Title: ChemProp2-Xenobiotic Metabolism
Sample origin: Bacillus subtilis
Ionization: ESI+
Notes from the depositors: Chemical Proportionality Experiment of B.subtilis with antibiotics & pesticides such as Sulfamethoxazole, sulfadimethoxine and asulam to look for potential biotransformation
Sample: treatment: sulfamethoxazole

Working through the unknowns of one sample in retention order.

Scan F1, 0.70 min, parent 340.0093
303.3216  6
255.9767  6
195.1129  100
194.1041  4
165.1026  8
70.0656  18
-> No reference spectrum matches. Formula: undetermined. By mass alone: 70.0656 C4H8N+.

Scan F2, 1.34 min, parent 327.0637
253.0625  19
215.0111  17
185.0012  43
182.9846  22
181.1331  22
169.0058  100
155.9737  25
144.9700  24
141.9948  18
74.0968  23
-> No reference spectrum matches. Formula: undetermined. Precursor loses C2H2O3 to 253.0625. By mass alone: 74.0968 C4H12N+.

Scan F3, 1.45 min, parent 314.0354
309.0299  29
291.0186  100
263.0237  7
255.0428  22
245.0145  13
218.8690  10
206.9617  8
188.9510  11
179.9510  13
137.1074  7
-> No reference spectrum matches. Formula: undetermined.

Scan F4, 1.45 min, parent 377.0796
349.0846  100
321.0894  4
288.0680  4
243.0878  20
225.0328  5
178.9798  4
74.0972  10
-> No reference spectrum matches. Formula candidates: C17H20Cl2N2NaO2+ (score 0.16, explains 67%). Precursor loses CO to 349.0846.

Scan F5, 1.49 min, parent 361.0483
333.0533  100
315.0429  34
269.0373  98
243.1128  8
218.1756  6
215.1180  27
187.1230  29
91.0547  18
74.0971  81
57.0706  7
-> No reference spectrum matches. Formula: undetermined. Precursor loses CO to 333.0533, CH2O2 to 315.0429. By mass alone: 91.0547 C7H7+.

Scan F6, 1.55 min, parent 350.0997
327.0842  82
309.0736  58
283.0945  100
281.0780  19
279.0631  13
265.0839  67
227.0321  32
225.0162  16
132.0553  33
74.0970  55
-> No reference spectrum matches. Formula: undetermined.

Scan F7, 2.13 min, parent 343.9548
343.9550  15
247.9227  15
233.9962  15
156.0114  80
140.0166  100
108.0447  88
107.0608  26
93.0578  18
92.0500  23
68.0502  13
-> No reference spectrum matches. Formula candidates: C13H8Cl2NO4S+ (score 0.08, explains 67%). By mass alone: 108.0447 C6H6NO+, 107.0608 C6H7N2+, 92.0500 C6H6N+.

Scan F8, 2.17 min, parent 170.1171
170.1175  44 C9H16NO2+ (precursor)
153.0910  57 C9H13O2+ loss of NH3
125.0961  10 C8H13O+ loss of CH3NO
111.0446  10 C6H7O2+ loss of C3H9N
107.0859  52 C8H11+ loss of CH5NO2
97.0289  100 C5H5O2+ loss of C4H11N
96.0447  11 C5H6NO+ loss of C4H10O
81.0704  14 C6H9+ loss of C3H7NO2
79.0548  8 C6H7+ loss of C3H9NO2
69.0706  19 C5H9+
-> Likely formula C9H15NO2 ([M+H]+, ion C9H16NO2+).

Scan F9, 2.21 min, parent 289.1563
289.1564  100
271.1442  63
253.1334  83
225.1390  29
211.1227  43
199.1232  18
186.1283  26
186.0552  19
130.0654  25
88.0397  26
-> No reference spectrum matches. Formula: undetermined. By mass alone: 130.0654 C9H8N+, 88.0397 C3H6NO2+.

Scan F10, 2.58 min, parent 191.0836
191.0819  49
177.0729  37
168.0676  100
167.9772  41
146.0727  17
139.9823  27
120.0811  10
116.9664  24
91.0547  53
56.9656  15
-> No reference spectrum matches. Formula: undetermined. By mass alone: 120.0811 C8H10N+, 91.0547 C7H7+.

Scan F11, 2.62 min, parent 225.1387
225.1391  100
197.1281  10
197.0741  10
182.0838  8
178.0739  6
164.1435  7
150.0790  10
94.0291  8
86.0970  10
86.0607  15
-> Tentative composition C15H17N2+. The call may need more than this one scan.

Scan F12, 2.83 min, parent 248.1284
224.9286  12
220.0752  25
206.0641  5
202.1229  11 C13H16NO+ loss of CH2O2
192.0831  5
177.8923  5
116.0709  100 C5H10NO2+
107.0494  13 C7H7O+
105.0704  46 C8H9+
70.0658  82 C4H8N+
-> Tentatively 1-(3-phenylpropanoyl)pyrrolidine-2-carboxylic acid, O=C(O)C1CCCN1C(=O)CCc1ccccc1 (C14H17NO3, [M+H]+).
Possible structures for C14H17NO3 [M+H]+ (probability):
0.67 1-(3-phenylpropanoyl)pyrrolidine-2-carboxylic acid, O=C(O)C1CCCN1C(=O)CCc1ccccc1
0.33 other

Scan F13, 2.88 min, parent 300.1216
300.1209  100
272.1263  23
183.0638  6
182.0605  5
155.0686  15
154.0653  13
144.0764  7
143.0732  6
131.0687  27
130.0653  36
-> Tentative composition C20H15N2O+. What was isolated is the M+1 isotope of that ion.

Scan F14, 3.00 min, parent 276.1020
276.1017  15 C18H14NO2+ (precursor)
248.1070  100 C17H14NO+ loss of CO
220.1081  11
219.8091  6
170.0594  6 C11H8NO+
132.0445  6 C8H6NO+
-> Tentative composition C18H14NO2+.

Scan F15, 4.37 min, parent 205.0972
205.0979  69 C11H13N2O2+ (precursor)
188.0707  100 C11H10NO2+ loss of NH3
159.0919  11 C10H11N2+ tryptophan immonium
146.0602  88 C9H8NO+ loss of C2H5NO
144.0807  14 C10H10N+ loss of CH3NO2
131.9743  25
118.0653  11 C8H8N+ loss of C3H5NO2
113.9639  37
94.0292  17 C5H4NO+
74.0969  12
-> [M+H]+ of C11H12N2O2, probably Tryptophan, NC(Cc1c[nH]c2ccccc12)C(=O)O. Class: Indoles and derivatives.
Possible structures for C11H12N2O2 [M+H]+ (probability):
0.87 Tryptophan, NC(Cc1c[nH]c2ccccc12)C(=O)O
0.04 2-(1H-indol-3-ylmethylamino)acetic acid, O=C(O)CNCc1c[nH]c2ccccc12
0.09 other

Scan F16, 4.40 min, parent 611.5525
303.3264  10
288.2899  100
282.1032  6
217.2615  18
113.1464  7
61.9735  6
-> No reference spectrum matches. Formula candidates: C40H71N2O2+ (score 0.11, explains 40%).

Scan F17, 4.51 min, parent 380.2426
380.2408  20 C21H34NO5+ (precursor)
185.0496  4
167.1420  4
161.9851  4
80.9483  9
74.0971  100 C4H12N+
57.0705  12 C4H9+
-> Tentative composition C21H34NO5+.

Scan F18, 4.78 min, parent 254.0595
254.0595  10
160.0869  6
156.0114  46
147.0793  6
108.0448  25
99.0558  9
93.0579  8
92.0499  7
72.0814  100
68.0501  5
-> Likely formula C10H11N3O3S ([M+H]+, ion C10H12N3O3S+).

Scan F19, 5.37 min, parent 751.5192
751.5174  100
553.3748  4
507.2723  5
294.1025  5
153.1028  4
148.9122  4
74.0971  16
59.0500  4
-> Tentative composition C37H76NaO13+. Another ion of the same compound would help confirm this.

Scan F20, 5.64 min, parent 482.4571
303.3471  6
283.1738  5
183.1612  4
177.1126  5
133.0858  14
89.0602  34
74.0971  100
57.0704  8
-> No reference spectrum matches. Formula: undetermined. By mass alone: 133.0858 C6H13O3+, 89.0602 C4H9O2+, 57.0704 C4H9+.

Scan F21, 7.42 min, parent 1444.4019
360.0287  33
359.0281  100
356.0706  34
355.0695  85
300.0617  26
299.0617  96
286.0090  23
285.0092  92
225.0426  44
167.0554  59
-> Reads as siloxane background ion.

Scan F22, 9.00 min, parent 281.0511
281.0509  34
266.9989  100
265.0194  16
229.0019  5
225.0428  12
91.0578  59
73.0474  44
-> Reads as siloxane background ion.
